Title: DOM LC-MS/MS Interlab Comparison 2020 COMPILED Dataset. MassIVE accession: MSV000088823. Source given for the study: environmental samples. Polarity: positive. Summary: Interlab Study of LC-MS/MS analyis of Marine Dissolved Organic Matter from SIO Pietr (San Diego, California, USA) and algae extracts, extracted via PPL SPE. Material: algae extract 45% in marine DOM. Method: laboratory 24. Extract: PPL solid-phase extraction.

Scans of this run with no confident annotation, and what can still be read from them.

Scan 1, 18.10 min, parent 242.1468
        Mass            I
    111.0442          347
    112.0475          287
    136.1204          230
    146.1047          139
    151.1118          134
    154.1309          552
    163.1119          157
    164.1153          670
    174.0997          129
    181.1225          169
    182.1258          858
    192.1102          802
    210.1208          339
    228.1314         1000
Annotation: Ion formula probably C13H21O4+. The selected precursor is its M+1 isotope peak.

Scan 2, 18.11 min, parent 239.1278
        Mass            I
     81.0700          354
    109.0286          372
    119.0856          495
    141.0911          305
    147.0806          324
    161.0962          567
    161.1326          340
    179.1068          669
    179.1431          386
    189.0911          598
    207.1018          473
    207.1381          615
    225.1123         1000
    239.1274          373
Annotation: Ion C13H19O4+, likely [M+H]+ of C13H18O4; structure open. Confidence 0.71.
Peaks:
81.0700: C6H9+
109.0286: C6H5O2+
119.0856: C9H11+
141.0911: C8H13O2+
147.0806: C10H11O+
161.0962: C11H13O+
161.1326: C12H17+
179.1068: C11H15O2+
189.0911: C12H13O2+
207.1018: C12H15O3+
225.1123: C12H17O4+
239.1274: C13H19O4+ precursor

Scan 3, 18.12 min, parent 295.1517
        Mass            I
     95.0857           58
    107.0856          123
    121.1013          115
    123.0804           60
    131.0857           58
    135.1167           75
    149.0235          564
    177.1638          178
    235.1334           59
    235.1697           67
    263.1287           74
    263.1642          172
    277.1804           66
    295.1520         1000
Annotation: Ion formula C14H24NaO5+; adduct and structure open. Another ion of the same compound would help confirm this.

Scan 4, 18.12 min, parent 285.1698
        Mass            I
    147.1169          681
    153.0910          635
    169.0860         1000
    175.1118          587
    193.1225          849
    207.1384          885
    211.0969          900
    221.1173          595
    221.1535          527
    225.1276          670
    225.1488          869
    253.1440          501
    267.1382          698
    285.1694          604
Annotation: Ion C15H25O5+, likely [M+H]+ of C15H24O5; structure open. Confidence 0.80.
Peaks:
147.1169: C11H15+
153.0910: C9H13O2+
169.0860: C9H13O3+
175.1118: C12H15O+
193.1225: C12H17O2+
207.1384: C13H19O2+
211.0969: C11H15O4+
221.1173: C13H17O3+
221.1535: C14H21O2+
225.1488: C13H21O3+
253.1440: C14H21O4+
285.1694: C15H25O5+ precursor

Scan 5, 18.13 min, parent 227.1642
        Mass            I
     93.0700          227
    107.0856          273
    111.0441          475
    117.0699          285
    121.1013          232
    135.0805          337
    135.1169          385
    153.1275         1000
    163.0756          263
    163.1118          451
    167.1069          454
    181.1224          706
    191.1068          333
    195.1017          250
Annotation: Ion C13H23O3+, likely [M+H]+ of C13H22O3; structure open. Confidence 0.79.
Peaks:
93.0700: C7H9+
107.0856: C8H11+
111.0441: C6H7O2+
117.0699: C9H9+
121.1013: C9H13+
135.1169: C10H15+
153.1275: C10H17O+
163.1118: C11H15O+
167.1069: C10H15O2+
181.1224: C11H17O2+

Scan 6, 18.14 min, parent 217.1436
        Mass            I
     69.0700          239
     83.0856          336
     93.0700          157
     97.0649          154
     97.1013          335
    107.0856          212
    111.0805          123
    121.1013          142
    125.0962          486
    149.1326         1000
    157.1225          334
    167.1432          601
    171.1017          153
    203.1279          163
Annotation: Ion C11H21O4+, likely [M+H]+ of C11H20O4; structure open. Confidence 0.81.
Peaks:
69.0700: C5H9+
83.0856: C6H11+
93.0700: C7H9+
97.0649: C6H9O+
97.1013: C7H13+
107.0856: C8H11+
111.0805: C7H11O+
121.1013: C9H13+
125.0962: C8H13O+
157.1225: C9H17O2+
171.1017: C9H15O3+
203.1279: C10H19O4+

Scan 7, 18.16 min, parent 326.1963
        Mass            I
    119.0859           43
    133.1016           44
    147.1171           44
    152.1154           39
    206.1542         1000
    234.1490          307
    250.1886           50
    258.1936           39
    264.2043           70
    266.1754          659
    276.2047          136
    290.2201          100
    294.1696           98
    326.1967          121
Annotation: Ion C17H28NO5+, likely [M+H]+ of C17H27NO5; structure open. Confidence 0.87.
Peaks:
119.0859: C9H11+
133.1016: C10H13+
147.1171: C11H15+
206.1542: C13H20NO+
234.1490: C14H20NO2+
266.1754: C15H24NO3+
294.1696: C16H24NO4+
326.1967: C17H28NO5+ precursor

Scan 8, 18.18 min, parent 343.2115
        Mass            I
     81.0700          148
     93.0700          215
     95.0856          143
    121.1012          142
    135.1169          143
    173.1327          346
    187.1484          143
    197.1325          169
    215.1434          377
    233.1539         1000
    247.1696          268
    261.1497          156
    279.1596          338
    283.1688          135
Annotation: Ion C18H31O6+, likely [M+H]+ of C18H30O6; structure open. Confidence 0.86.
Peaks:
81.0700: C6H9+
93.0700: C7H9+
95.0856: C7H11+
121.1012: C9H13+
135.1169: C10H15+
173.1327: C13H17+
187.1484: C14H19+
197.1325: C15H17+
215.1434: C15H19O+
233.1539: C15H21O2+
247.1696: C16H23O2+
261.1497: C16H21O3+
279.1596: C16H23O4+

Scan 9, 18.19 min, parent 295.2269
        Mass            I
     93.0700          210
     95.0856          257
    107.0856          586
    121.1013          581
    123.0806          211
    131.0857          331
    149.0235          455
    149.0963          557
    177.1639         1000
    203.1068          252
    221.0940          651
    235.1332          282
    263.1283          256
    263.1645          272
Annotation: Ion C18H31O3+, likely [M+H]+ of C18H30O3; structure open. Confidence 0.80.
Peaks:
93.0700: C7H9+
95.0856: C7H11+
107.0856: C8H11+
121.1013: C9H13+
123.0806: C8H11O+
131.0857: C10H11+
149.0963: C10H13O+
177.1639: C13H21+

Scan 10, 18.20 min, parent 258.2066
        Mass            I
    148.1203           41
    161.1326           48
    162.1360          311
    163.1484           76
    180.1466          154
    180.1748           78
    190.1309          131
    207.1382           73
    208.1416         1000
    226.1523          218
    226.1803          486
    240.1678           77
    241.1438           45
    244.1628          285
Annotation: Ion formula C14H28NO3+; adduct and structure open. Another ion of the same compound would help confirm this. Some main peaks are unassigned, so the spectrum may be mixed.

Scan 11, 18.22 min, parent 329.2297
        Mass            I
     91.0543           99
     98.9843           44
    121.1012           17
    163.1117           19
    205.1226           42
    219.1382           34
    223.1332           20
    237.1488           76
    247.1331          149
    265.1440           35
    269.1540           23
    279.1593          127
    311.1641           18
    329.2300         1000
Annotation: Ion formula C16H34NaO5+; adduct and structure open. Another ion of the same compound would help confirm this.

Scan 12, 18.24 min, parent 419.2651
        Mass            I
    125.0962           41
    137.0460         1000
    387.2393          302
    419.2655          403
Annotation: Ion C22H35N4O4+, likely [M+H]+ of C22H34N4O4; structure open. Confidence 0.86.
Peaks:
125.0962: C8H13O+
137.0460: C5H5N4O+
387.2393: C21H31N4O3+
419.2655: C22H35N4O4+ precursor

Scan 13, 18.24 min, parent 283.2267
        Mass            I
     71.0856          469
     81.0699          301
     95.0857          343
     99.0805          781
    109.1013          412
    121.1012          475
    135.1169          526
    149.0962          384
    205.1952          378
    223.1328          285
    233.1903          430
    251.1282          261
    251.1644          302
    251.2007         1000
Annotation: Ion C17H31O3+, likely [M+H]+ of C17H30O3; structure open. Confidence 0.88.
Peaks:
71.0856: C5H11+
81.0699: C6H9+
95.0857: C7H11+
99.0805: C6H11O+
109.1013: C8H13+
121.1012: C9H13+
135.1169: C10H15+
149.0962: C10H13O+
205.1952: C15H25+
233.1903: C16H25O+
251.2007: C16H27O2+

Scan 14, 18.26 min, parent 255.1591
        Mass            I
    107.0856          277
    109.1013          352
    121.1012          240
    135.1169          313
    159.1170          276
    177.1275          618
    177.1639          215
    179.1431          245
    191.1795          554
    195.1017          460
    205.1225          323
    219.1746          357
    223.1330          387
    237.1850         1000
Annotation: Ion C14H23O4+, likely [M+H]+ of C14H22O4; structure open. Confidence 0.71.
Peaks:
107.0856: C8H11+
109.1013: C8H13+
121.1012: C9H13+
135.1169: C10H15+
159.1170: C12H15+
177.1275: C12H17O+
177.1639: C13H21+
179.1431: C12H19O+
195.1017: C11H15O3+
205.1225: C13H17O2+
223.1330: C13H19O3+

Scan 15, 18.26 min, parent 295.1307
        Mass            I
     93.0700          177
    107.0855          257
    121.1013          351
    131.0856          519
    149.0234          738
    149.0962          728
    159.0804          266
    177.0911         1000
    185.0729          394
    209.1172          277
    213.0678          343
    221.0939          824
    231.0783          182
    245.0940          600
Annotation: Ion C14H24KO4+, likely [M+K]+ of C14H24O4; structure open. Another ion of the same compound would help confirm this. Confidence 0.90.
Peaks:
93.0700: C7H9+
107.0855: C8H11+
121.1013: C9H13+
131.0856: C10H11+
149.0962: C10H13O+
159.0804: C11H11O+
177.0911: C11H13O2+
185.0729: C11H14K+
209.1172: C12H17O3+
213.0678: C12H14KO+
221.0939: C11H18KO2+
231.0783: C12H16KO2+
245.0940: C13H18KO2+

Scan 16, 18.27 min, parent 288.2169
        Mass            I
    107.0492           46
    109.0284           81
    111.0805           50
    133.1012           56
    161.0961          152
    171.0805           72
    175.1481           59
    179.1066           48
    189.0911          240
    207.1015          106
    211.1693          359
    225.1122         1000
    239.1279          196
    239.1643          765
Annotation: Ion C15H30NO4+, likely [M+NH4]+ of C15H26O4; structure open. Some main peaks are unassigned, so the spectrum may be mixed.

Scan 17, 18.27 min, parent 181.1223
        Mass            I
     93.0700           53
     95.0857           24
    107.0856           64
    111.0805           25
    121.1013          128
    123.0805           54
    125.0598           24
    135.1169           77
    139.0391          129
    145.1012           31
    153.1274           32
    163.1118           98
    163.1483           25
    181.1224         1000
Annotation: Ion C11H17O2+, likely [M+H]+ of C11H16O2; structure open. Confidence 0.73.
Peaks:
93.0700: C7H9+
95.0857: C7H11+
107.0856: C8H11+
111.0805: C7H11O+
121.1013: C9H13+
123.0805: C8H11O+
125.0598: C7H9O2+
135.1169: C10H15+
145.1012: C11H13+
153.1274: C10H17O+
163.1118: C11H15O+
181.1224: C11H17O2+ precursor

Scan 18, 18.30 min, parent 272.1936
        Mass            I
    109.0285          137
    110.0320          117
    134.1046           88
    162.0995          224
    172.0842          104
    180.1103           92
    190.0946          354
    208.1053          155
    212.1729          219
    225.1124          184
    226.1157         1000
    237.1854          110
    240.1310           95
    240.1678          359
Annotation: Mass differences fit CH4O to 240.1678, C2H4O2 to 212.1729. Formula: undetermined. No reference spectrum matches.

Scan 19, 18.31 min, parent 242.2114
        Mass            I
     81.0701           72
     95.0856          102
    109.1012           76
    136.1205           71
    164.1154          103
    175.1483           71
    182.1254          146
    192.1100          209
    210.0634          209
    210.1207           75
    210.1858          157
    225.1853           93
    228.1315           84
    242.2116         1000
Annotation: Ion formula probably C14H28NO2+. The call may need more than this one scan.

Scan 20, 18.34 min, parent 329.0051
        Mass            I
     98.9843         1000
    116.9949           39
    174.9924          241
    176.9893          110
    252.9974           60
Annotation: Tentative formulas, best first: C6H11N4O8P2+ (score 0.09, explains 82%); C8H11Cl2N4O6+ (score 0.09, explains 82%). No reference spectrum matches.

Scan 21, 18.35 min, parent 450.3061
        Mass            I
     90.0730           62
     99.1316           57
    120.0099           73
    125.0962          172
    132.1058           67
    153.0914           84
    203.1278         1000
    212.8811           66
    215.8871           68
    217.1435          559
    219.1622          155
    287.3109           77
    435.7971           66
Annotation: Ion C22H44NO8+, likely [2M+NH4]+ of C11H20O4; structure open. Likely class: Fatty Acyls. Another ion of the same compound would help confirm this. Confidence 0.88.
Peaks:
125.0962: C8H13O+
153.0914: C9H13O2+
203.1278: C10H19O4+
217.1435: C11H21O4+
219.1622: C14H21NO+•

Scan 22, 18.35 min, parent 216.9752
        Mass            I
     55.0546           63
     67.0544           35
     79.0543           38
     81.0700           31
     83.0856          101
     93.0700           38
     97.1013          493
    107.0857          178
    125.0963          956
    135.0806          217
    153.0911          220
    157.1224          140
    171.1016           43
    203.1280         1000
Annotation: Formula: undetermined. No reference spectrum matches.

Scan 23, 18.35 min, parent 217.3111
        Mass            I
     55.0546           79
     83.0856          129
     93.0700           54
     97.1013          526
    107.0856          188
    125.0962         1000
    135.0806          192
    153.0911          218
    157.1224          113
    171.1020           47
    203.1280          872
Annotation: Formula: undetermined. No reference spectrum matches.

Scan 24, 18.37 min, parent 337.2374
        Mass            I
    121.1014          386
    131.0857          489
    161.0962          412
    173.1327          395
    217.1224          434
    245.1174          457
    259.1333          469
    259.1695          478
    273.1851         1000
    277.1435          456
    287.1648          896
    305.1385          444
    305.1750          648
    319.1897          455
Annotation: Ion C20H33O4+, likely [M+H]+ of C20H32O4; structure open. Confidence 0.78.
Peaks:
121.1014: C9H13+
131.0857: C10H11+
161.0962: C11H13O+
173.1327: C13H17+
259.1695: C17H23O2+
273.1851: C18H25O2+

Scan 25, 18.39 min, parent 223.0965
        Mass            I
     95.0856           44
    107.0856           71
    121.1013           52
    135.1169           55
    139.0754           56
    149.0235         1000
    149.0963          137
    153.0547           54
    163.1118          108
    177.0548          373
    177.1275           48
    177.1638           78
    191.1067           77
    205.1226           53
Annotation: Tentatively Diethyl phthalate, CCOC(=O)c1ccccc1C(=O)OCC or a related isomer (C12H14O4, [M+H]+). Confidence 0.59.
Peaks:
95.0856: C7H11+
107.0856: C8H11+
121.1013: C9H13+
135.1169: C10H15+
139.0754: C8H11O2+
149.0235: C8H5O3+
149.0963: C10H13O+
153.0547: C8H9O3+
177.0548: C10H9O3+
Candidates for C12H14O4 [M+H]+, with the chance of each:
Diethyl phthalate, CCOC(=O)c1ccccc1C(=O)OCC: 0.23
other: 0.77

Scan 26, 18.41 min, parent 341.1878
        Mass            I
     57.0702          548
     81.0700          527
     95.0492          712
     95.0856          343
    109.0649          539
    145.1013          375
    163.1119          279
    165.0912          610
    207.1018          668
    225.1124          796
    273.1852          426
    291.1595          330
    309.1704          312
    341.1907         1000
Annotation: Tentative formulas, best first: C18H30O4P+ (score 0.68, explains 91%). Top candidate: [M+H]+ of C18H29O4P. If C18H30O4P+: peaks explained: 163.1119 C11H15O+, 145.1013 C11H13+, 109.0649 C7H9O+, 95.0856 C7H11+, 95.0492 C6H7O+, 81.0700 C6H9+, 57.0702 C4H9+. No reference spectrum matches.

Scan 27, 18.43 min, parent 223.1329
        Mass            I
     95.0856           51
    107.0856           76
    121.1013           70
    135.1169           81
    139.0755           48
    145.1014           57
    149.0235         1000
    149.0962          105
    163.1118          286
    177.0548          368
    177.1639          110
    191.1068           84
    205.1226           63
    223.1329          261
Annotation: Ion C13H19O3+, likely [M+H]+ of C13H18O3; structure open. Some main peaks are unassigned, so the spectrum may be mixed.

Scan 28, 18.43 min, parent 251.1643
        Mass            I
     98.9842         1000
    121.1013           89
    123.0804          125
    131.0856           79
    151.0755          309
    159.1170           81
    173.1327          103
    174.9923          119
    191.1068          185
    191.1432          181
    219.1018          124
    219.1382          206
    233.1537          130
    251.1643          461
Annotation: Ion C15H23O3+, likely [M+H]+ of C15H22O3; structure open.

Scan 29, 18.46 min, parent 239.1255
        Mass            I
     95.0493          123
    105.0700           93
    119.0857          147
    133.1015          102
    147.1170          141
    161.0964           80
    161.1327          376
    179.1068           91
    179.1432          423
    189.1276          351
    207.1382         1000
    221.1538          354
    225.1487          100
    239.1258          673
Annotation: Ion formula probably C11H20NaO4+. Some main peaks are unassigned, so the spectrum may be mixed.
